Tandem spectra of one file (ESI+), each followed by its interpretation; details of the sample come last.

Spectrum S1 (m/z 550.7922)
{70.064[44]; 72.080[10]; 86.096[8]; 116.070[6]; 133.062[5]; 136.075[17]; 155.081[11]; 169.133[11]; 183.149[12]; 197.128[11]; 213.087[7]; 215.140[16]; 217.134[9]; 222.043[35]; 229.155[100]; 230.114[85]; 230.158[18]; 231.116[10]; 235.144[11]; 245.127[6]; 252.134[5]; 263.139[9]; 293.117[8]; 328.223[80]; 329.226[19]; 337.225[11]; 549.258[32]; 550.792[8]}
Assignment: Fragments with one fitting formula: 169.133 C9H17N2O+, 136.075 C8H10NO+, 116.070 C5H10NO2+, 86.096 C5H12N+, 72.080 C4H10N+, 70.064 C4H8N+. Possible markers: 136.075 (tyrosine immonium), 70.064 (proline immonium). Elutes at 356 s.

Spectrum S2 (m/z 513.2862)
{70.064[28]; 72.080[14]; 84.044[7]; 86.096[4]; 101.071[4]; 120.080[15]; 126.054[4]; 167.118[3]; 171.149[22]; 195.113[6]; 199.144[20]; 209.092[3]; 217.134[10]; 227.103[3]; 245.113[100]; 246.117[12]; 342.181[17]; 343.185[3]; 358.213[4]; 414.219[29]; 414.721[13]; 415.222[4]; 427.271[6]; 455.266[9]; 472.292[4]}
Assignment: Fragments with one fitting formula: 120.080 C8H10N+, 84.044 C4H6NO+. Elutes at 371 s.

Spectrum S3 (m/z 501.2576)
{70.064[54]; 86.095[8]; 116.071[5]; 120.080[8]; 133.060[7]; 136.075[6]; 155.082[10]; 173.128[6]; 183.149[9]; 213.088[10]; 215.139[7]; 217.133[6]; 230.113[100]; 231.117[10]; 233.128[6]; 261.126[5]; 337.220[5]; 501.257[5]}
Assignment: Fragments with one fitting formula: 173.128 C8H17N2O2+, 136.075 C8H10NO+, 120.080 C8H10N+. Elutes at 359 s.

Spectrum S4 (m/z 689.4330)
{70.064[15] [C4H8N+]; 86.096[5] [C5H12N+]; 110.071[36] [C5H8N3+]; 128.070[3]; 138.066[3]; 178.133[7] [C10H16N3+]; 183.149[18] [C10H19N2O+]; 211.144[13] [C11H19N2O2+]; 223.155[52] [C11H19N4O+]; 224.157[6]; 229.154[100] [C11H21N2O3+]; 230.157[11]; 251.150[41] [C12H19N4O2+]; 252.153[6]; 439.290[3]; 448.166[3]; 689.432[69] [C34H57N8O7+ (precursor)]}
Assignment: Tentatively CC(C)CC(NC(=O)C1CCCN1C(=O)C(CC(C)C)NC(=O)C1CCCN1C(=O)C(CC(C)C)NC(=O)C(N)Cc1cnc[nH]1)C(=O)O or a related isomer (C34H56N8O7, [M+H]+). Estimated probability 0.51. Elutes at 355 s.
Ranked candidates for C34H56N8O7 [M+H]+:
CC(C)CC(NC(=O)C1CCCN1C(=O)C(CC(C)C)NC(=O)C1CCCN1C(=O)C(CC(C)C)NC(=O)C(N)Cc1cnc[nH]1)C(=O)O 0.31
CC(C)CC(N)C(=O)NC(Cc1cnc[nH]1)C(=O)NC(CC(C)C)C(=O)N1CCCC1C(=O)NC(CC(C)C)C(=O)N1CCCC1C(=O)O 0.04
other 0.65

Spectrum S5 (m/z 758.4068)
{70.064[37] [C4H8N+]; 120.080[5] [C8H10N+]; 143.118[4] [C7H15N2O+]; 169.096[5] [C8H13N2O2+]; 171.112[7] [C8H15N2O2+]; 199.108[30] [C9H15N2O3+]; 200.110[3]; 217.133[44] [C13H17N2O+]; 218.137[5]; 227.102[61]; 228.105[6]; 229.118[17]; 229.154[6] [C11H21N2O3+]; 245.127[22] [C14H17N2O2+]; 247.130[10] [C11H15N6O+]; 268.165[10] [C13H22N3O3+]; 273.158[3]; 316.165[4]; 326.171[7] [C16H20N7O+]; 344.181[86]; 345.185[14]; 491.251[4]; 588.302[13]; 758.407[100] [C37H56N7O10+ (precursor)]}
Assignment: Ion C37H56N7O10+, likely [M+H]+ of C37H55N7O10; structure open. Likely class: Carboxylic acids and derivatives. Estimated probability 0.84. Elutes at 355 s.
Ranked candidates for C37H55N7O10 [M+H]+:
CC(NC(=O)C(N)C(C)C)C(=O)N1CCCC1C(=O)NC(Cc1ccccc1)C(=O)N1CCCC1C(=O)NC(CCC(=O)O)C(=O)NC(C(=O)O)C(C)C (in silico) 0.22
other 0.78

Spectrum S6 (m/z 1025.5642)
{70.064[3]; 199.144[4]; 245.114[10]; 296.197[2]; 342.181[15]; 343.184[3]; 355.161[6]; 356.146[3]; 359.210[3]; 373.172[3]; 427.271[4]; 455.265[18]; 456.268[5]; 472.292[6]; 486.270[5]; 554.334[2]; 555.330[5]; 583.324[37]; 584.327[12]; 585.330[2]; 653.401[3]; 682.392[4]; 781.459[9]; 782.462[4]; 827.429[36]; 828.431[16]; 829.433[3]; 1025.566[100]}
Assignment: Fragments with one fitting formula: 70.064 C4H8N+. Elutes at 372 s.

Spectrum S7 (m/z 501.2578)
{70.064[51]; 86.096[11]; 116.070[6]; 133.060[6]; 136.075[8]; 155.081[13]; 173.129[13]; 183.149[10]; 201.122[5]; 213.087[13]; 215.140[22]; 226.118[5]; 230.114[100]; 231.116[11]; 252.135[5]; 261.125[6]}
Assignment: Fragments with one fitting formula: 136.075 C8H10NO+, 116.070 C5H10NO2+, 86.096 C5H12N+. Elutes at 362 s.

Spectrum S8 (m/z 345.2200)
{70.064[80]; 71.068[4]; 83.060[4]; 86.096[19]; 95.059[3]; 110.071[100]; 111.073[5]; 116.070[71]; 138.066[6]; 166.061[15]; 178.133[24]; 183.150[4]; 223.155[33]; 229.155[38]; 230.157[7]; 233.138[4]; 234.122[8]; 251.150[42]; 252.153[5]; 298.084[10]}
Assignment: Fragments with one fitting formula: 138.066 C6H8N3O+, 116.070 C5H10NO2+, 110.071 C5H8N3+, 86.096 C5H12N+. Possible markers: 110.071 (histidine immonium), 86.096 (leucine or isoleucine immonium). Elutes at 364 s.

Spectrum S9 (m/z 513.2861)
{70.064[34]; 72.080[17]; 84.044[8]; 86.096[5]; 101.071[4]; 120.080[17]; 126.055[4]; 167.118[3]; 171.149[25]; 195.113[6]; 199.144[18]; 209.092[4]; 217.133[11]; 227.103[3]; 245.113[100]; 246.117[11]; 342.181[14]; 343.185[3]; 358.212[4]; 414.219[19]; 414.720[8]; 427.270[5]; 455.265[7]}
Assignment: Fragments with one fitting formula: 171.149 C9H19N2O+, 120.080 C8H10N+, 86.096 C5H12N+, 84.044 C4H6NO+, 72.080 C4H10N+. Possible markers: 120.080 (phenylalanine immonium). Elutes at 356 s.

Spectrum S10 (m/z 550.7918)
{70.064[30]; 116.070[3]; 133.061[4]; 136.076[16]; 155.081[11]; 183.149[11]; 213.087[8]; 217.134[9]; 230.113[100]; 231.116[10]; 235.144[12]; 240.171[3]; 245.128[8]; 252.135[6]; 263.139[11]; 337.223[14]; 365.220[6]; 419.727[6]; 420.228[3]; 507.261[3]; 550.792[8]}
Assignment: Fragments with one fitting formula: 155.081 C7H11N2O2+, 136.076 C8H10NO+, 70.064 C4H8N+. Possible markers: 136.076 (tyrosine immonium), 70.064 (proline immonium). Elutes at 371 s.

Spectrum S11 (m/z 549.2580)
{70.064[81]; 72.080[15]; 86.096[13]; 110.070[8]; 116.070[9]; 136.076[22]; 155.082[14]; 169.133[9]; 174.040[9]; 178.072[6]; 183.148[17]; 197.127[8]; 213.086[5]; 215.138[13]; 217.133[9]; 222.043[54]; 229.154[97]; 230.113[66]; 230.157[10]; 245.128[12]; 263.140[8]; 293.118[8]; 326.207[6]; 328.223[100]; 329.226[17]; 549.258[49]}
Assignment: Fragments with one fitting formula: 169.133 C9H17N2O+, 116.070 C5H10NO2+, 110.070 C5H8N3+, 86.096 C5H12N+. Elutes at 355 s.

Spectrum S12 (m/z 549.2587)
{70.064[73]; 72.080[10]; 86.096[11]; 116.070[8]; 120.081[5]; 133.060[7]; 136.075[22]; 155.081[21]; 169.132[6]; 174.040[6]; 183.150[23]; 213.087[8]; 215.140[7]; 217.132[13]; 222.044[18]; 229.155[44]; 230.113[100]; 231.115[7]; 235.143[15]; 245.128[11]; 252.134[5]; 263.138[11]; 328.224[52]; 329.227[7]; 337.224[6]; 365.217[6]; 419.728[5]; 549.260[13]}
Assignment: Fragments with one fitting formula: 174.040 C7H4N5O+, 155.081 C7H11N2O2+, 136.075 C8H10NO+, 120.081 C8H10N+, 116.070 C5H10NO2+, 86.096 C5H12N+. Possible markers: 136.075 (tyrosine immonium). Elutes at 362 s.

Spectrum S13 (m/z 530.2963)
{70.064[56] [C4H8N+]; 72.080[4]; 86.096[9] [C5H12N+]; 110.071[3]; 120.081[9] [C8H10N+]; 127.086[55] [C6H11N2O+]; 132.102[3]; 141.102[4]; 155.081[48] [C7H11N2O2+]; 183.150[4]; 186.124[8] [C8H16N3O2+]; 214.117[5] [C9H16N3O3+]; 217.132[3]; 219.134[6] [C9H19N2O4+]; 229.155[100]; 230.159[11]; 284.127[9] [C17H18NO3+]; 302.150[9] [C16H20N3O3+]; 376.224[5]; 530.296[48] [C27H40N5O6+ (precursor)]}
Assignment: Composition C27H40N5O6+; not identified further. Estimated probability 0.99. Elutes at 360 s.

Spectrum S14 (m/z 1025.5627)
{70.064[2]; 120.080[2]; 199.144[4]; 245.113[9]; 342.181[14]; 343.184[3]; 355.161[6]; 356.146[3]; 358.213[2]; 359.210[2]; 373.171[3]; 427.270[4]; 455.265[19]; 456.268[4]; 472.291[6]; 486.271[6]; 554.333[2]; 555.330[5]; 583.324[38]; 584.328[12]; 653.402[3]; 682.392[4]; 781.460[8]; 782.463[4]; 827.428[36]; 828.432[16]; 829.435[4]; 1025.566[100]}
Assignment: Fragments with one fitting formula: 120.080 C8H10N+, 70.064 C4H8N+. Elutes at 370 s.

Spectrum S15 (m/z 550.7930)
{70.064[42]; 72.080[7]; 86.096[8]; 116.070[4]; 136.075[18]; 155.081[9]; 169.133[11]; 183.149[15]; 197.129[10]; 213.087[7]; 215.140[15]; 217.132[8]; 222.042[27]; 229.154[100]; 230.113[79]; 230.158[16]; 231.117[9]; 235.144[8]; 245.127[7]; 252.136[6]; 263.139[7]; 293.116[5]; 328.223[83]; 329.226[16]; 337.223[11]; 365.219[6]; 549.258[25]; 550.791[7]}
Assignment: Fragments with one fitting formula: 169.133 C9H17N2O+, 155.081 C7H11N2O2+, 136.075 C8H10NO+, 86.096 C5H12N+, 72.080 C4H10N+. Possible markers: 136.075 (tyrosine immonium). Elutes at 358 s.

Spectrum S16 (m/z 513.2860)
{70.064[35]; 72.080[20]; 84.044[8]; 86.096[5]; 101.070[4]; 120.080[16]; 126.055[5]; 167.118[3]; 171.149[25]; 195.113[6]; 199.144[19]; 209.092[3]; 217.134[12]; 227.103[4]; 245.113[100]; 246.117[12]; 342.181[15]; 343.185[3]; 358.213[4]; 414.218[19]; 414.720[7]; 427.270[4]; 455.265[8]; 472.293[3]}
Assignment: Fragments with one fitting formula: 126.055 C6H8NO2+, 120.080 C8H10N+, 86.096 C5H12N+, 84.044 C4H6NO+. Possible markers: 120.080 (phenylalanine immonium). Elutes at 357 s.

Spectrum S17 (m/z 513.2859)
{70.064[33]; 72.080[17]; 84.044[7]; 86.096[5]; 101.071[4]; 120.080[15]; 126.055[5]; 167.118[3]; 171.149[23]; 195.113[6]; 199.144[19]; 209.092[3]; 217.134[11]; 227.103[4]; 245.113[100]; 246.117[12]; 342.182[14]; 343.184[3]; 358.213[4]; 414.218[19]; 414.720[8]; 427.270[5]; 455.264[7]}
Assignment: Fragments with one fitting formula: 171.149 C9H19N2O+, 120.080 C8H10N+, 86.096 C5H12N+, 84.044 C4H6NO+, 72.080 C4H10N+. Elutes at 359 s.

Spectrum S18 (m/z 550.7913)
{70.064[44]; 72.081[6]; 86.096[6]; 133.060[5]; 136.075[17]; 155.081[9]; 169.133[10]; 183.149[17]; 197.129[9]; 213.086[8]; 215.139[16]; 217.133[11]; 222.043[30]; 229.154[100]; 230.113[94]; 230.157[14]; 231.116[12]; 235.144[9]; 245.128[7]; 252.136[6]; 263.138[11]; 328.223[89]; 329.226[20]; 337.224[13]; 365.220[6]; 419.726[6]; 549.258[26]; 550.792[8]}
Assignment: Fragments with one fitting formula: 169.133 C9H17N2O+, 155.081 C7H11N2O2+, 136.075 C8H10NO+, 86.096 C5H12N+, 72.081 C4H10N+. Possible markers: 136.075 (tyrosine immonium). Elutes at 359 s.

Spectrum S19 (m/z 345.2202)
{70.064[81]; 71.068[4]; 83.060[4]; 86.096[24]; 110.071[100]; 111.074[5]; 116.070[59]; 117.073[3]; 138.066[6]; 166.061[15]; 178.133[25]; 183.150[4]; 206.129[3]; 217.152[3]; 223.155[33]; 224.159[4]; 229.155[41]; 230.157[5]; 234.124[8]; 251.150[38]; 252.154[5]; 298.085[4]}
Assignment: Fragments with one fitting formula: 138.066 C6H8N3O+, 116.070 C5H10NO2+, 110.071 C5H8N3+, 86.096 C5H12N+, 70.064 C4H8N+. Possible markers: 110.071 (histidine immonium), 86.096 (leucine or isoleucine immonium), 70.064 (proline immonium). Elutes at 363 s.

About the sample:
Organism or sample type: Burkholderia cenocepacia
MS platform: impact II
Run details: method: positive mode, impact II; extract: C18 SPE; medium: M9 minimal medium; genotype: wild type; strain: J2315
Title: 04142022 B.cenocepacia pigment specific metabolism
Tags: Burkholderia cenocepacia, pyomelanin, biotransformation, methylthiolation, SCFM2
